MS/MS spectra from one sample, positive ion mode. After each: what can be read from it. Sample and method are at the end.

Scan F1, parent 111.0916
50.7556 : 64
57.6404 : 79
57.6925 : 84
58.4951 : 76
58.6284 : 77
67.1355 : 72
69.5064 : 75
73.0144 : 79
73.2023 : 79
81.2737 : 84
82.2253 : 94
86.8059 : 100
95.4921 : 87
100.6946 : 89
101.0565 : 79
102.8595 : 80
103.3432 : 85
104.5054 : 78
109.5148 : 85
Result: The ion is C6H11N2+. Much of the strong signal is not assigned to this ion. tR 0.3 min.

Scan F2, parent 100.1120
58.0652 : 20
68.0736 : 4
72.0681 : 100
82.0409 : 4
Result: Likely formula C6H13N ([M+H]+, ion C6H14N+). Much of the strong signal is not assigned to this ion. tR 1.4 min.

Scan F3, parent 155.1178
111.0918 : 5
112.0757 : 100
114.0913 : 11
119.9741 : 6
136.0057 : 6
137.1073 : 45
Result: Likely formula C8H14N2O ([M+H]+, ion C8H15N2O+). Confidence 0.90. tR 2.7 min.
Fragment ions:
  111.0918 = C6H11N2+
  112.0757 = C6H10NO+
  114.0913 = C6H12NO+
  137.1073 = C8H13N2+

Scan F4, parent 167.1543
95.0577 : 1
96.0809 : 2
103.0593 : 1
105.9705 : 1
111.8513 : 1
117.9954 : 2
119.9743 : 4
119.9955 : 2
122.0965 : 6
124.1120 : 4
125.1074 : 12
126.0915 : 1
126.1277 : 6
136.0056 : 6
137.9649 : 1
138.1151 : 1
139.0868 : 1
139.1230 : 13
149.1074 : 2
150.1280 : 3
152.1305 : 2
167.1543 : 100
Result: The ion is C10H19N2+. A better scan would help confirm this. Confidence 0.98. tR 2.8 min.
Fragment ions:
  96.0809 = C6H10N+
  122.0965 = C8H12N+
  124.1120 = C8H14N+
  125.1074 = C7H13N2+
  126.1277 = C8H16N+
  139.1230 = C8H15N2+
  150.1280 = C10H16N+
  167.1543 = precursor

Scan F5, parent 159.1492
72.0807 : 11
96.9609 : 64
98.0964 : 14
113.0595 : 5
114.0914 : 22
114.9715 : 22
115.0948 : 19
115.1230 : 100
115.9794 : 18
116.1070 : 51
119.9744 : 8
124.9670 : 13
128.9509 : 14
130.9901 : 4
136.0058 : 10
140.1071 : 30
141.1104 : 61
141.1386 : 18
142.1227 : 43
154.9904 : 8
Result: Likely formula C8H18N2O ([M+H]+, ion C8H19N2O+). A better scan would help confirm this. Confidence 0.82. tR 2.9 min.
Fragment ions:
  72.0807 = C4H10N+
  98.0964 = C6H12N+
  114.0914 = C6H12NO+
  115.1230 = C6H15N2+
  116.1070 = C6H14NO+
  141.1386 = C8H17N2+
  142.1227 = C8H16NO+

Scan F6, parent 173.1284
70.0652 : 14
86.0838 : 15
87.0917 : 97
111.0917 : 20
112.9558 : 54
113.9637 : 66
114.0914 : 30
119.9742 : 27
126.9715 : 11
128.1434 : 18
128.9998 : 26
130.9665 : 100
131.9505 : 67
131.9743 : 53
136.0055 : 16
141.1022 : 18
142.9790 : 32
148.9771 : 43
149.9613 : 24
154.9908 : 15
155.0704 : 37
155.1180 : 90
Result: Likely formula C8H16N2O2 ([M+H]+, ion C8H17N2O2+). Much of the strong signal is not assigned to this ion. tR 3.2 min.

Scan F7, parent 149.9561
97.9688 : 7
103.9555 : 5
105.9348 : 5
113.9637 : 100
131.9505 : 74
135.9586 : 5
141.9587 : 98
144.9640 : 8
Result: Reads as inorganic or metal-containing ion. Confidence 0.80. tR 3.6 min.

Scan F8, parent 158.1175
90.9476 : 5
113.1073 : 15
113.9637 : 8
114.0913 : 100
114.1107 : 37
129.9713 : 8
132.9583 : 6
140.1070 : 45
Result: Best ion formula, uncertain: C8H16NO2+. This spectrum alone may not be enough to confirm it. Confidence 0.67. tR 3.9 min.
Fragment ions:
  114.0913 = C6H12NO+
  140.1070 = C8H14NO+

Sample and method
Source given for the study: environmental samples
Acquired on: LTQ Orbitrap Velos Pro
Microcosm type: abiotic
Treatment: DBNPA biocide
Time: day 28
Material: stream water
Setting: West Elk stream
Health: hydraulic fracturing unimpacted
Data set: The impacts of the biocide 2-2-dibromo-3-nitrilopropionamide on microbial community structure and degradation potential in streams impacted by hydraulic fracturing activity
Tags: DBNPA, small molecule, bromine, stream water, fracking, metabolite
MassIVE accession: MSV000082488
